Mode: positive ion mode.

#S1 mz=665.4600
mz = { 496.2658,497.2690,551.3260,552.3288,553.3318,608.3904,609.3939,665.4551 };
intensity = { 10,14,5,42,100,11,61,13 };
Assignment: Ranked ion formulas (unconfirmed): C38H65O9+, score 0.20. tR 50.2 min.

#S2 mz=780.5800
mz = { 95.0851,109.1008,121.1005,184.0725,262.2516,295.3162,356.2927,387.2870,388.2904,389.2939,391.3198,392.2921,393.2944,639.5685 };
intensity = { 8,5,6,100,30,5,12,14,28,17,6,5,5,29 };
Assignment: By mass alone: 121.1005 C9H13+, 109.1008 C8H13+, 95.0851 C7H11+. tR 50.3 min.

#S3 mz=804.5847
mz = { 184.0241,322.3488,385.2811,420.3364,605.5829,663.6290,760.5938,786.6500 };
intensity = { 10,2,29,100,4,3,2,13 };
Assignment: Composition C47H83NO7P+; not identified further. This scan alone may not settle the call. Confidence 0.97. tR 52.6 min.

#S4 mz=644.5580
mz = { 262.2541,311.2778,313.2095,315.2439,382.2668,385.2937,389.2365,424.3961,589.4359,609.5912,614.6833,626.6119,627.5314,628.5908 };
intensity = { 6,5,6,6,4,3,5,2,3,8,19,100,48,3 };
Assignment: Best ion formula, uncertain: C41H74NO4+. Some main peaks are unassigned, so the spectrum may be mixed. tR 52.8 min.

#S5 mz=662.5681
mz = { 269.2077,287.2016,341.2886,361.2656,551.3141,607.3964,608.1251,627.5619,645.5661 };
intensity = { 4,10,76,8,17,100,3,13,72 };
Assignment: Best ion formula, uncertain: C41H76NO5+. Some main peaks are unassigned, so the spectrum may be mixed. tR 54.1 min.

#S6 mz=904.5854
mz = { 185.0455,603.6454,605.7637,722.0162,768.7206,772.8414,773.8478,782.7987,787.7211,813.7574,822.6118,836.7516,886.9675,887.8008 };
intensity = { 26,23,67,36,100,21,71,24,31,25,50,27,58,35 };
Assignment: Best ion formula, uncertain: C47H87NO13P+. Some main peaks are unassigned, so the spectrum may be mixed. tR 54.1 min.

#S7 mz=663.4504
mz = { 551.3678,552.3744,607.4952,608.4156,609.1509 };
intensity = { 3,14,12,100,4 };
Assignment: Composition C42H64O4P+; not identified further. This scan alone may not settle the call. tR 54.4 min.

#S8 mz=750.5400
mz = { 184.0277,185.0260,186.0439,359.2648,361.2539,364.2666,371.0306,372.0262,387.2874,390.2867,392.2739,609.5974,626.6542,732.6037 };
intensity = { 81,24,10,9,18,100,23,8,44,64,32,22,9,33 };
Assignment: Best ion formula, uncertain: C43H77NO7P+. tR 55.4 min.

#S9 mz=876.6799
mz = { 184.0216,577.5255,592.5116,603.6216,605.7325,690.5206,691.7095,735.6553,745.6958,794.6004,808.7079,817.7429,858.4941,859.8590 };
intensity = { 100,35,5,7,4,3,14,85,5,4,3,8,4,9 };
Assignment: Best ion formula, uncertain: C52H95NO7P+. tR 55.6 min.

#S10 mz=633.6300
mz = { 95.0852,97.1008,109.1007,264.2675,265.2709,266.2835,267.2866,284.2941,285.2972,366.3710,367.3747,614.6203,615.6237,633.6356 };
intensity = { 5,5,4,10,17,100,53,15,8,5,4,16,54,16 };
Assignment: By mass alone: 97.1008 C7H13+, 95.0852 C7H11+. tR 57.5 min.

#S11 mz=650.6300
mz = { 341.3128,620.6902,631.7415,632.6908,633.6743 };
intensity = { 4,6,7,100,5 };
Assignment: Reads as inorganic or metal-containing ion. This scan alone may not settle the call. Confidence 0.78. tR 57.7 min.

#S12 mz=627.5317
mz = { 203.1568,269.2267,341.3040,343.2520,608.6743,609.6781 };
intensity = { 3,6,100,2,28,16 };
assignment = ["","","C21H41O3+","","",""]
Assignment: Best ion formula, uncertain: C41H71O4+. This scan alone may not settle the call. Confidence 0.72. tR 59.2 min.

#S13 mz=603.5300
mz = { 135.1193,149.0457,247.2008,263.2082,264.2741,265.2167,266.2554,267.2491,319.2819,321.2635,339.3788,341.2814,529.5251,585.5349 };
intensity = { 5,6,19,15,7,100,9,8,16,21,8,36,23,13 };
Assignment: Composition C39H71O4+; not identified further. This scan alone may not settle the call. tR 59.7 min.

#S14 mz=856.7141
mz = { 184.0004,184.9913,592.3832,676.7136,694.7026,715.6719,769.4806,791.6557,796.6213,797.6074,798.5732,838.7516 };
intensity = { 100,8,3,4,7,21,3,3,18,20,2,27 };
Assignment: Best ion formula, uncertain: C50H98NO9+. This scan alone may not settle the call. tR 59.8 min.

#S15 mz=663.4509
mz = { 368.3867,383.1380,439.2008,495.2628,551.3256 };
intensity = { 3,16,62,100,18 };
assignment = ["","C22H24O4P+","C26H32O4P+","C30H40O4P+","C34H48O4P+"]
Assignment: [M+H]+ of C42H63O4P; probably Tris(2,4-di-tert-butylphenyl)phosphate, CC(C)(C)c1ccc(OP(=O)(Oc2ccc(C(C)(C)C)cc2C(C)(C)C)Oc2ccc(C(C)(C)C)cc2C(C)(C)C)c(C(C)(C)C)c1 or a near isomer. Confidence 0.83. tR 60.5 min.
Possible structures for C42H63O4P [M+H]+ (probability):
- Tris(2,4-di-tert-butylphenyl)phosphate, CC(C)(C)c1ccc(OP(=O)(Oc2ccc(C(C)(C)C)cc2C(C)(C)C)Oc2ccc(C(C)(C)C)cc2C(C)(C)C)c(C(C)(C)C)c1, p=0.43
- tris(3,5-ditert-butylphenyl) phosphate, CC(C)(C)c1cc(OP(=O)(Oc2cc(C(C)(C)C)cc(C(C)(C)C)c2)Oc2cc(C(C)(C)C)cc(C(C)(C)C)c2)cc(C(C)(C)C)c1, p=0.03
- something else, p=0.54

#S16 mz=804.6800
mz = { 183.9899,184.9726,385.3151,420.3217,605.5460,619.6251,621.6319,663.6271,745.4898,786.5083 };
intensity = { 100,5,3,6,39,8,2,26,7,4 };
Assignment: Best ion formula, uncertain: C46H95NO7P+. This scan alone may not settle the call. Some main peaks are unassigned, so the spectrum may be mixed. tR 61.4 min.

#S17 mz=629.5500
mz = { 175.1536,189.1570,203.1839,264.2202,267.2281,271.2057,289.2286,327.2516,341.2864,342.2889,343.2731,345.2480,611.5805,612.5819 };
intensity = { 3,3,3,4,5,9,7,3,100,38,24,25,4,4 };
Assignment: Best ion formula, uncertain: C41H73O4+. This spectrum alone may not be enough to confirm it. tR 62.4 min.

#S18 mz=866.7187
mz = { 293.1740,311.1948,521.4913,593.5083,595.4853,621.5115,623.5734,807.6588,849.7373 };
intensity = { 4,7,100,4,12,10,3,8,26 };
assignment = ["C17H25O4+","","C34H65O3+","","","","","",""]
Assignment: Best ion formula, uncertain: C55H96NO6+. tR 63.9 min.

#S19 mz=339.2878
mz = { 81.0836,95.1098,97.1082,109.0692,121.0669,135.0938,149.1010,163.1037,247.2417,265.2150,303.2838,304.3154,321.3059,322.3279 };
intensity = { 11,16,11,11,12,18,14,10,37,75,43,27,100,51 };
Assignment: Composition C21H39O3+; not identified further. This scan alone may not settle the call. Some main peaks are unassigned, so the spectrum may be mixed. tR 63.9 min.

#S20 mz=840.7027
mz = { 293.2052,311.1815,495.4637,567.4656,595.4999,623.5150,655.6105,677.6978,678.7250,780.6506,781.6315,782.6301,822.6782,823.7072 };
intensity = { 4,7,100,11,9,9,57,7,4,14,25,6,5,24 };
assignment = ["","","","","","","","","","","C50H85O6+","","",""]
Assignment: Best ion formula, uncertain: C53H94NO6+. Confidence 0.74. tR 63.9 min.

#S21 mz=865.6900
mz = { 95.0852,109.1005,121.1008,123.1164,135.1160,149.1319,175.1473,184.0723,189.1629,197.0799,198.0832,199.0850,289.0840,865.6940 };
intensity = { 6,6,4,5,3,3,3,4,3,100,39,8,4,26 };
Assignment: By mass alone: 109.1005 C8H13+, 95.0852 C7H11+. tR 64.8 min.

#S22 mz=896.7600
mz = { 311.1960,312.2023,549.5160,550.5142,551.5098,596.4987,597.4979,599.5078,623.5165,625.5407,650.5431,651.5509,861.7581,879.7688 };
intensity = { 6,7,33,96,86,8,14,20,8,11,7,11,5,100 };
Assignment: Best ion formula, uncertain: C57H102NO6+. This scan alone may not settle the call. tR 65.3 min.

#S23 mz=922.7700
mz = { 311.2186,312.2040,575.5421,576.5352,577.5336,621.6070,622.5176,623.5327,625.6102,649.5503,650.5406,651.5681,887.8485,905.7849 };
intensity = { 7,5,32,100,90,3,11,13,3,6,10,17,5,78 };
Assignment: Best ion formula, uncertain: C59H102NO6+. The selected precursor is its M+2 isotope peak. tR 65.5 min.

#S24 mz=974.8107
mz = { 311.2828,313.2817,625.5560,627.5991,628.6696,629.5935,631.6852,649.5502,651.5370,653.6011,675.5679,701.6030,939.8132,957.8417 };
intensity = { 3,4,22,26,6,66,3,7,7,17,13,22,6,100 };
assignment = ["","","C45H71N+•","","C44H86N+","","","C44H73O3+","","C48H77+","C46H75O3+","C45H81O5+","",""]
Assignment: Composition C63H108NO6+; not identified further. Class: Glycerolipids. Confidence 0.91. tR 67.0 min.

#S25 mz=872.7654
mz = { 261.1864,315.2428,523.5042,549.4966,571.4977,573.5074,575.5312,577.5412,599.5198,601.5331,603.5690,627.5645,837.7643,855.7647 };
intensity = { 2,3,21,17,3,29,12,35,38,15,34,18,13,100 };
assignment = ["","","C34H67O3+","","","C34H69O6+","","","C36H71O6+","","C40H75O3+","","","C55H101NO5+•"]
Assignment: Composition C55H102NO6+; not identified further. This scan alone may not settle the call. Confidence 0.98. tR 67.1 min.

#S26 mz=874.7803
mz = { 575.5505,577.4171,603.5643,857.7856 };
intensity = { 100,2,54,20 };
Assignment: Best ion formula, uncertain: C55H104NO6+. This scan alone may not settle the call. tR 67.5 min.

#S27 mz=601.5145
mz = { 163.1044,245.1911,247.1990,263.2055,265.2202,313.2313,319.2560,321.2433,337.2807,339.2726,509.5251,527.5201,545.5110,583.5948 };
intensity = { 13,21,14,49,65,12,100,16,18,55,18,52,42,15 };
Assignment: Best ion formula, uncertain: C39H69O4+. This scan alone may not settle the call. Some main peaks are unassigned, so the spectrum may be mixed. tR 67.9 min.

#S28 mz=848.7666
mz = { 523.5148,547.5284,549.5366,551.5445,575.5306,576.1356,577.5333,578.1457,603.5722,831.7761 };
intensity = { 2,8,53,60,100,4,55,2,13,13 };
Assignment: Composition C53H102NO6+; not identified further. This scan alone may not settle the call. tR 68.2 min.

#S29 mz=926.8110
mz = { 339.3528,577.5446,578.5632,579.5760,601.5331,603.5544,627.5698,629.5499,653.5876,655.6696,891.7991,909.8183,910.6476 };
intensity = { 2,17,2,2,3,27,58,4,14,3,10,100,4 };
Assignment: Best ion formula, uncertain: C59H108NO6+. This scan alone may not settle the call. tR 68.2 min.

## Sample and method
Organism or sample type: Homo sapiens
MS platform: LTQ Orbitrap Velos
Preparation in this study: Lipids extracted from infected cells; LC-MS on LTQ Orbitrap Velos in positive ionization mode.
Material: cells
Strain: 2B4
Time: 48 h post-infection
Dose: MOI 5
Method: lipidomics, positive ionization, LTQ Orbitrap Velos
Treatment: icSARS-CoV infection
Data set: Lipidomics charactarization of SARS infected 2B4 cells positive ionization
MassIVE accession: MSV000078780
